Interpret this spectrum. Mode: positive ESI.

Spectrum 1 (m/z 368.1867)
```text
322.176=13
350.174=100 C22H24NO3+ loss of H2O
```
Tentative composition C22H26NO4+. tR 17.6 min.
Ranked candidates for C22H25NO4 [M+H]+: C=CCOc1ccc2c3c1OC1C(=O)CCC4(O)C(C2)N(CC=C)CCC314, p=0.24; other, p=0.76

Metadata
Organism or sample type: Chlosyne lacinia
Preparation in this study: Freeze-dried samples extracted with MeOH:H2O 7:3 with hydrocortisone internal standard; C18 column, water/acetonitrile with 0.1% formic acid gradient; Bruker amaZon SL ion trap, positive mode.
Run details: extract: methanol:water 7:3; method: positive mode, ion trap
Project: C.lacinia e T. diversifolia
